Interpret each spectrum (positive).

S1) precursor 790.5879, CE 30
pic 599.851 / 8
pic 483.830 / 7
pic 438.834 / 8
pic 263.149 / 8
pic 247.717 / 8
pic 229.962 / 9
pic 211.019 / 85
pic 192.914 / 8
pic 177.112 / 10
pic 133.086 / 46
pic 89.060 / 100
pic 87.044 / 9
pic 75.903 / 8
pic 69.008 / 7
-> Best ion formula, uncertain: C39H84NO14+. The call may need more than this one scan. RT = 413 s.
Peaks: 263.149 = C12H23O6+ | 177.112 = C8H17O4+ | 133.086 = C6H13O3+ | 89.060 = C4H9O2+ | 87.044 = C4H7O2+
Possible structures for C39H80O14 [M+NH4]+ (probability): CCCCCCCCCCCCCOCCOCCOCCOCCOCCOCCOCCOCCOCCOCCOCCOCCOCCO, p=0.17 | CC(C)CCCCCCCCCCOCCOCCOCCOCCOCCOCCOCCOCCOCCOCCOCCOCCOCCO, p=0.03 | something else, p=0.80

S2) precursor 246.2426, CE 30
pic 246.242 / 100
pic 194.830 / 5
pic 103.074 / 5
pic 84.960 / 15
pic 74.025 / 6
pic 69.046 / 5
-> Best ion formula, uncertain: C14H32NO2+. A better scan would help confirm this. RT = 414 s

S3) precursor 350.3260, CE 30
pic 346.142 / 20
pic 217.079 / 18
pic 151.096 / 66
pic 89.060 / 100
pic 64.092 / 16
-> [M+NH4]+ of C19H40O4; a weak lead is 2-[2-(2-tridecoxyethoxy)ethoxy]ethanol, CCCCCCCCCCCCCOCCOCCOCCO or something close to it. Likely class: Organooxygen compounds. RT = 415 s.
Peaks: 151.096 = C6H15O4+
Possible structures for C19H40O4 [M+NH4]+ (probability): 2-[2-(2-tridecoxyethoxy)ethoxy]ethanol, CCCCCCCCCCCCCOCCOCCOCCO, p=0.52 | something else, p=0.48

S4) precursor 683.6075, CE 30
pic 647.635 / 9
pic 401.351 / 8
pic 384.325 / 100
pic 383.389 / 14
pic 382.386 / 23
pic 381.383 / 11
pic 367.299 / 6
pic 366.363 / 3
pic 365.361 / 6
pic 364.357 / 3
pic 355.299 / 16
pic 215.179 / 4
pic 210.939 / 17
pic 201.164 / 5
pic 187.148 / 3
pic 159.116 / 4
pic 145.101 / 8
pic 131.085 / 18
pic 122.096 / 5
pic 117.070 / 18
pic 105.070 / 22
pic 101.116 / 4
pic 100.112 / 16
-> Formula candidates: C44H79N2O3+ (score 0.77, explains 63%). The first would be C44H78N2O3 as [M+H]+. Under C44H79N2O3+: main product ions: 384.325 C26H42NO+, 383.389 C25H51O2+, 367.299 C26H39O+, 355.299 C25H39O+, 201.164 C15H21+, 145.101 C11H13+, 131.085 C10H11+, 122.096 C8H12N+, 117.070 C9H9+, 105.070 C8H9+, 100.112 C6H14N+. The spectrum may be mixed. RT = 415 s

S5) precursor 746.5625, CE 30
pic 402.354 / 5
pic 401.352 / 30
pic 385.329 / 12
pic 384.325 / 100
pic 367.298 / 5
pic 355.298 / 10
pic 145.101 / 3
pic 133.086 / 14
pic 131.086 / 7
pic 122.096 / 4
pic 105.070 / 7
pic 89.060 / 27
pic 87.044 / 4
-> Best ion formula, uncertain: C37H80NO13+. The call may need more than this one scan. The spectrum may be mixed. RT = 413 s

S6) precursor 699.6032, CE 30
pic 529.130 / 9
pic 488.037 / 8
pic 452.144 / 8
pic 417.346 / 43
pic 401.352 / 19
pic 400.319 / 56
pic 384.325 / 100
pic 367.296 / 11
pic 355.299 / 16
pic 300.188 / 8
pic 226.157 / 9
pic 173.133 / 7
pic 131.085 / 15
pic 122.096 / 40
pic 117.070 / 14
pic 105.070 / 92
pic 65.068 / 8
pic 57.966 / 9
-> Best ion formula, uncertain: C44H79N2O4+. RT = 416 s.
Peaks: 401.352 = C26H45N2O+ | 384.325 = C26H42NO+ | 367.296 = C21H39N2O3+ | 355.299 = C25H39O+ | 173.133 = C13H17+ | 131.085 = C10H11+ | 122.096 = C8H12N+ | 117.070 = C9H9+ | 105.070 = C8H9+
Possible structures for C44H78N2O4 [M+H]+ (probability): CCCCCCC(O)CC=CCCCCCCCC(=O)NCc1cccc(CNC(=O)CCCCCCCCCCC(O)CCCCCC)c1 (in silico), p=0.15 | something else, p=0.85

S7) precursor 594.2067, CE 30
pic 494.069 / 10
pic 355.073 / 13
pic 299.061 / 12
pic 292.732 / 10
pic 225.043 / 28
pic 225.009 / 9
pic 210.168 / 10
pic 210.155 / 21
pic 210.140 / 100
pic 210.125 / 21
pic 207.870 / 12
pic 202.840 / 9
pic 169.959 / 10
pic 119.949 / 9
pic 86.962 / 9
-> Likely siloxane background ion. A better scan would help confirm this. RT = 414 s

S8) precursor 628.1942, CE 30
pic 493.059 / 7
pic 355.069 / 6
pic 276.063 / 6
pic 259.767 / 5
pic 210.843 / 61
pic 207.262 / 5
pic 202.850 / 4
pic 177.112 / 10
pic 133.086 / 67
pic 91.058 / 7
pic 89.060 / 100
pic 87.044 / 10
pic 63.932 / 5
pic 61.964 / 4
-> By mass alone: 133.086 C6H13O3+, 89.060 C4H9O2+, 87.044 C4H7O2+. Often a marker: 133.086 (polyethylene glycol unit), 89.060 (polyethylene glycol unit); isomers are possible. The spectrum may be mixed. RT = 413 s

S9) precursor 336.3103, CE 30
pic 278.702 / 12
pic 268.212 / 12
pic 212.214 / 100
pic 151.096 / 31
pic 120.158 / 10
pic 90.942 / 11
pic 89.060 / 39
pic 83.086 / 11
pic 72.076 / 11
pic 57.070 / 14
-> Best ion formula, uncertain: C18H42NO4+. A better scan would help confirm this. Much of the strong signal is not assigned to this ion. RT = 416 s

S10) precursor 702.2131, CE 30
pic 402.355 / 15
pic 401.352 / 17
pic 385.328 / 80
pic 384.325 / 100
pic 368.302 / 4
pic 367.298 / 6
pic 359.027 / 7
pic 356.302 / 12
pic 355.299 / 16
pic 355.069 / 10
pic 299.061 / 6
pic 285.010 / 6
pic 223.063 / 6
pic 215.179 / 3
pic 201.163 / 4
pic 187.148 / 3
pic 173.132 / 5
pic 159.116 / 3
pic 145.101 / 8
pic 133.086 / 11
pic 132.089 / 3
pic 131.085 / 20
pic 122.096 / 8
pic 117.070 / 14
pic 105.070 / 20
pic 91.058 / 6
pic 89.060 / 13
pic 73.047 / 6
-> By mass alone: 145.101 C11H13+, 133.086 C6H13O3+, 131.085 C10H11+, 122.096 C8H12N+, 117.070 C9H9+, 105.070 C8H9+, 89.060 C4H9O2+. The spectrum may be mixed. RT = 414 s

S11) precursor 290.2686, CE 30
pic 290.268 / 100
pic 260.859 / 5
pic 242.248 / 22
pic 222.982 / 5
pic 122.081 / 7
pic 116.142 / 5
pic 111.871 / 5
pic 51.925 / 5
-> Best ion formula, uncertain: C16H36NO3+. RT = 415 s.
Peaks: 290.268 = C16H36NO3+ (precursor) | 242.248 = C15H32NO+ | 122.081 = C4H12NO3+

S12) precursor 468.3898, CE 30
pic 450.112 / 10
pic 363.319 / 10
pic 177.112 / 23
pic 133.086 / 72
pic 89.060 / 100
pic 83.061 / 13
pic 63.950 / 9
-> Likely formula C24H50O7 ([M+NH4]+, ion C24H54NO7+). Likely class: Organooxygen compounds. RT = 414 s.
Possible structures for C24H50O7 [M+NH4]+ (probability): Hexaethylene glycol monododecyl ether, CCCCCCCCCCCCOCCOCCOCCOCCOCCOCCO, p=0.31 | something else, p=0.69

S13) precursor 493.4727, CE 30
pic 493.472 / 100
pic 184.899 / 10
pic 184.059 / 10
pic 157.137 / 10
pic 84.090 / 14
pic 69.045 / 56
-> By mass alone: 69.045 C3H5N2+. Formula candidates: C31H61N2O2+ (score 0.26, explains 36%). RT = 416 s

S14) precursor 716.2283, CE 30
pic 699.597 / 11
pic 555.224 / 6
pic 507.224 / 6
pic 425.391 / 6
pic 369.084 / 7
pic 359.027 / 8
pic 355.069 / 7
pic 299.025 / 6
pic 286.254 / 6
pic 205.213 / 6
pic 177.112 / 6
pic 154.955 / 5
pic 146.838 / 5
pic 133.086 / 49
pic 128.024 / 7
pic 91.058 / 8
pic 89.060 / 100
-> By mass alone: 133.086 C6H13O3+, 89.060 C4H9O2+. Often a marker: 133.086 (polyethylene glycol unit), 89.060 (polyethylene glycol unit); isomers are possible. The spectrum may be mixed. RT = 413 s

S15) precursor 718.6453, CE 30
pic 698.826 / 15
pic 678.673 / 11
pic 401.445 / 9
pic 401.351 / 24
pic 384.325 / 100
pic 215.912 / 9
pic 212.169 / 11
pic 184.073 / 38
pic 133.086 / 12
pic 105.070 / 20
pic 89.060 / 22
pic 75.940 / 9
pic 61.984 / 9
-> By mass alone: 133.086 C6H13O3+, 105.070 C8H9+, 89.060 C4H9O2+. Often a marker: 89.060 (polyethylene glycol unit); isomers are possible. RT = 415 s

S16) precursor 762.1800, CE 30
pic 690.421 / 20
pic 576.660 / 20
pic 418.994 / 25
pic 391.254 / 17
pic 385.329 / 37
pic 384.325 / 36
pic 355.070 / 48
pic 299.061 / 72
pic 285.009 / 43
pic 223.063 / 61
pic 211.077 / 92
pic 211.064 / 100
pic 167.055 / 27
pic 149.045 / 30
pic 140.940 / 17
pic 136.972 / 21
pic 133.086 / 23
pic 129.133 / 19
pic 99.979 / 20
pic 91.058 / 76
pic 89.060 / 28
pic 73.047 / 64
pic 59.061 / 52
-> By mass alone: 149.045 C5H9O5+, 133.086 C6H13O3+, 89.060 C4H9O2+. Often a marker: 133.086 (polyethylene glycol unit), 89.060 (polyethylene glycol unit); isomers are possible. RT = 413 s

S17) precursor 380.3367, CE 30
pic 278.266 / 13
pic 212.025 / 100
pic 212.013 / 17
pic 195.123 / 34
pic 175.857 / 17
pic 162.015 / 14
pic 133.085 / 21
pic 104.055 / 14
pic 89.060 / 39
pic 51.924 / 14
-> Best ion formula, uncertain: C20H46NO5+. Much of the strong signal is not assigned to this ion. RT = 416 s

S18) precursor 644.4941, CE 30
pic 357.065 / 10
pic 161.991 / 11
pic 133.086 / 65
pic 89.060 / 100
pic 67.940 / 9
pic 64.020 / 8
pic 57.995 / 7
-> [M+NH4]+ of C32H66O11; a weak lead is CCCCCCCCCCCCOCCOCCOCCOCCOCCOCCOCCOCCOCCOCCO or something close to it. RT = 414 s.
Peaks: 133.086 = C6H13O3+ | 89.060 = C4H9O2+
Possible structures for C32H66O11 [M+NH4]+ (probability): CCCCCCCCCCCCOCCOCCOCCOCCOCCOCCOCCOCCOCCOCCO, p=0.60 | something else, p=0.40

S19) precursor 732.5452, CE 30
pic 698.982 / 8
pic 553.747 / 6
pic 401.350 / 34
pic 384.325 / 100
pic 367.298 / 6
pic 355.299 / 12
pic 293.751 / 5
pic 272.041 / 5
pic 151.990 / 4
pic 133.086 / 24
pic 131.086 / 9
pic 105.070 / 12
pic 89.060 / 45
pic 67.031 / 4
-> Best ion formula, uncertain: C36H78NO13+. The call may need more than this one scan. The spectrum may be mixed. RT = 415 s.
Peaks: 355.299 = C25H39O+ | 133.086 = C6H13O3+ | 131.086 = C10H11+ | 105.070 = C8H9+ | 89.060 = C4H9O2+

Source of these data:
MS platform: Thermo Q Exactive HF-X Orbitrap
Preparation in this study: Plasma fractionated by FPLC (Superose 6); lipids extracted with MTBE/methanol/water with SPLASH internal standard; reversed-phase C30 LC-MS, Q Exactive HF-X, polarity switching, 200-1400 m/z.
Sample: method: reversed phase C30, polarity switching; run type: pooled QC; sample source: Plasma VLDL Fraction; sec fraction: QC Pool; material: Blood (plasma)
Dataset: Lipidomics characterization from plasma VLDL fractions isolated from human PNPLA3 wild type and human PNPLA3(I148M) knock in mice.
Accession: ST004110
